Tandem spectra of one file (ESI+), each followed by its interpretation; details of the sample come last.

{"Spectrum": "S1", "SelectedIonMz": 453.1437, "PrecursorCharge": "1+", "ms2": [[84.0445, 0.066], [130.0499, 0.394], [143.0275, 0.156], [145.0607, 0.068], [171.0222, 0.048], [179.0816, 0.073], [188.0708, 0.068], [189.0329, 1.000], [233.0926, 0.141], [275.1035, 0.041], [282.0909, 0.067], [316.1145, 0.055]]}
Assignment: Ion C19H25N4O7S+, likely [M+H]+ of C19H24N4O7S; structure open. It comes off at 160 s.
Fragment ions: 84.0445: C4H6NO+; 130.0499: C5H8NO3+; 143.0275: C5H7N2OS+; 145.0607: C5H9N2O3+; 179.0816: C9H11N2O2+; 188.0708: C11H10NO2+; 233.0926: C12H13N2O3+; 275.1035: C14H15N2O4+ (loss of C5H10N2O3S); 282.0909: C12H16N3O3S+ (loss of C7H9NO4); 316.1145: C12H18N3O7+ (loss of C7H7NS)
Chance of each structure for C19H24N4O7S [M+H]+: CC(=O)NC(CCC(=O)NC(CSC=Nc1ccccc1)C(=O)NCC(=O)O)C(=O)O (in silico): 18%; something else: 82%

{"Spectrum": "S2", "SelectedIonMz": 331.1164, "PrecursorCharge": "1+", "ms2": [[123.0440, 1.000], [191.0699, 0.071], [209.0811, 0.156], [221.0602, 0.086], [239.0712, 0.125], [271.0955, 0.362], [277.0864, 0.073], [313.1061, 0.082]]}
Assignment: [M+H]+ of C18H18O6; a weak lead is 3,4-bis[(3,4-dihydroxyphenyl)methyl]oxolan-2-one, O=C1OCC(Cc2ccc(O)c(O)c2)C1Cc1ccc(O)c(O)c1 or something close to it. Likely class: Furanoid lignans. It comes off at 167 s.
Fragment ions: 123.0440: C7H7O2+; 191.0699: C11H11O3+ (loss of C7H8O3); 209.0811: C11H13O4+ (loss of C7H6O2); 221.0602: C15H9O2+ (loss of C3H10O4); 239.0712: C15H11O3+ (loss of C3H8O3); 271.0955: C16H15O4+ (loss of C2H4O2); 277.0864: C18H13O3+ (loss of 3 H2O); 313.1061: C18H17O5+ (loss of H2O)
Chance of each structure for C18H18O6 [M+H]+: 3,4-bis[(3,4-dihydroxyphenyl)methyl]oxolan-2-one, O=C1OCC(Cc2ccc(O)c(O)c2)C1Cc1ccc(O)c(O)c1: 31%; 4,4-bis[(3,4-dihydroxyphenyl)methyl]oxolan-2-one, O=C1CC(Cc2ccc(O)c(O)c2)(Cc2ccc(O)c(O)c2)CO1: 6%; something else: 63%

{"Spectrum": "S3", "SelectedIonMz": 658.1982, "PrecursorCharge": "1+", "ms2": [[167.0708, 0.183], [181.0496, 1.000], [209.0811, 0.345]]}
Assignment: Tentative composition C28H36NO17+. It comes off at 200 s.
Fragment ions: 167.0708: C9H11O3+; 181.0496: C9H9O4+; 209.0811: C11H13O4+

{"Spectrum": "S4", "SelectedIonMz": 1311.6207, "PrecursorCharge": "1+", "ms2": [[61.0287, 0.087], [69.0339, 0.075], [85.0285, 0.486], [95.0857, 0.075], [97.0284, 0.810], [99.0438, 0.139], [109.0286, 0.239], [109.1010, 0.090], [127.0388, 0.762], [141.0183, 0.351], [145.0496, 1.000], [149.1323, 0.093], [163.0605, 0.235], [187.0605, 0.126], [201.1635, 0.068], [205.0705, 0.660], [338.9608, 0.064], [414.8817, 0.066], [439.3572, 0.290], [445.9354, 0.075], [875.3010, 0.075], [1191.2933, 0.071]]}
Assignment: Ion C61H99O30+, likely [M+H]+ of C61H98O30; structure open. It comes off at 217 s.
Fragment ions: 61.0287: C2H5O2+; 69.0339: C4H5O+; 85.0285: C4H5O2+; 95.0857: C7H11+; 97.0284: C5H5O2+; 99.0438: C5H7O2+; 109.0286: C6H5O2+; 109.1010: C8H13+; 127.0388: C6H7O3+; 141.0183: C6H5O4+; 145.0496: C6H9O4+; 149.1323: C11H17+; 163.0605: C6H11O5+; 187.0605: C8H11O5+; 201.1635: C15H21+; 205.0705: C8H13O6+; 439.3572: C30H47O2+; 875.3010: C35H55O25+

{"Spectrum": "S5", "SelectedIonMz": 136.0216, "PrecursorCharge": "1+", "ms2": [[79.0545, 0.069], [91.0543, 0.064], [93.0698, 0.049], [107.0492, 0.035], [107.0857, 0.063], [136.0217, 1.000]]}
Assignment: Tentative composition C7H6NS+. It comes off at 222 s.

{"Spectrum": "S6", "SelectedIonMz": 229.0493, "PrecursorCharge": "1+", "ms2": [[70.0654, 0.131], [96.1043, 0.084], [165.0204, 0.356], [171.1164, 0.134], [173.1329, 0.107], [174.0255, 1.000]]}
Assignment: Fragments with one fitting formula: 70.0654 C4H8N+. No formula scored well. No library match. It comes off at 225 s.

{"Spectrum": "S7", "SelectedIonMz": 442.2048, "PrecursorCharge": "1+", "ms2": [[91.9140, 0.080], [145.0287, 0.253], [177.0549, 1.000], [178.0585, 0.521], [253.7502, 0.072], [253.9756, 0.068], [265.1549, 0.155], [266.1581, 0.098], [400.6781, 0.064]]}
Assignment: Tentatively Diferuloyl putrescine, COc1cc(C=CC(=O)NCCCCNC(=O)C=Cc2ccc(O)c(OC)c2)ccc1O (C24H28N2O6, [M+H]+). Likely class: Cinnamic acids and derivatives. What was isolated is the M+1 isotope of that ion. It comes off at 227 s.

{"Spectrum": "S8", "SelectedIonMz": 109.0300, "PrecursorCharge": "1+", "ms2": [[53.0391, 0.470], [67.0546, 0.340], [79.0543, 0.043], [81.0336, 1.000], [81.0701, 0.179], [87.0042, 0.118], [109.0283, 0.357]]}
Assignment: Ion C6H5O2+, likely [M+H]+ of C6H4O2; structure open. It comes off at 233 s.
Fragment ions: 53.0391: C4H5+ (loss of C2O2); 81.0336: C5H5O+ (loss of CO); 109.0283: precursor
Chance of each structure for C6H4O2 [M+H]+: 1,4-benzoquinone, O=C1C=CC(=O)C=C1: 34%; 1,2-Benzoquinone, O=C1C=CC=CC1=O: 7%; 7-oxabicyclo[2.2.1]hepta-3,5-dien-2-one, O=C1C=C2C=CC1O2: 4%; something else: 55%

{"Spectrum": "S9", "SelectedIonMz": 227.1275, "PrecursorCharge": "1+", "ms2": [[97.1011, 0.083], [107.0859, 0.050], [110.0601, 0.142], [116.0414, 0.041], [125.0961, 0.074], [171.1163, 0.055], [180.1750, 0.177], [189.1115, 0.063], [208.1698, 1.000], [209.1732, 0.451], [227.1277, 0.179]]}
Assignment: Ion formula C12H19O4+; adduct and structure open. A better scan would help confirm this. Some main peaks are unassigned, so the spectrum may be mixed. It comes off at 274 s.

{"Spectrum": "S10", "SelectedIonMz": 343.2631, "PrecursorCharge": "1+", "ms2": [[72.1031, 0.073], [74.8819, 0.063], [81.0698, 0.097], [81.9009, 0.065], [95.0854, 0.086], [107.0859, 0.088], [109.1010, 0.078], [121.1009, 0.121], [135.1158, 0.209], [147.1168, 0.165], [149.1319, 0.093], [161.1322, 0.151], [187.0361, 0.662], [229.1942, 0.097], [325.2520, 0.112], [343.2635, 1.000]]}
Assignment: Tentative composition C23H35O2+. Another ion of the same compound would help confirm this. It comes off at 289 s.
Fragment ions: 81.0698: C6H9+; 95.0854: C7H11+; 107.0859: C8H11+; 109.1010: C8H13+; 121.1009: C9H13+; 147.1168: C11H15+ (loss of C12H20O2); 149.1319: C11H17+ (loss of C12H18O2); 161.1322: C12H17+ (loss of C11H18O2); 229.1942: C17H25+ (loss of C6H10O2); 325.2520: C23H33O+ (loss of H2O); 343.2635: precursor

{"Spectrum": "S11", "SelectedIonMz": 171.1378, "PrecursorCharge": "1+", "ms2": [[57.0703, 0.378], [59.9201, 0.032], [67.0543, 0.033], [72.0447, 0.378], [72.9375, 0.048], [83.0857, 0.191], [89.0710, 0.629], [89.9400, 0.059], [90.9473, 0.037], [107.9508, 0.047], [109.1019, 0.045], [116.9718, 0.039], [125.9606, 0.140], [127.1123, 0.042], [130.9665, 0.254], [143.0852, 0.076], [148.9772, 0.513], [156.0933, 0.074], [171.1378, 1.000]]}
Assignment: Ion formula C10H19O2+; adduct and structure open. A better scan would help confirm this. It comes off at 306 s.

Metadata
Organism: Mus musculus
Mass spectrometer: Q Exactive
Sample: social defeat: SHC; material: feces; treatment: vehicle (borate-buffered saline); time: day 62; latitude and longitude as deposited: 40.10 N, 107.25 W; strain: C57BL/6N; setting: chronic disruption of rhythms; method: C18 reverse phase, positive mode, Q Exactive
Dataset: ONR Primary - Stool
Accession: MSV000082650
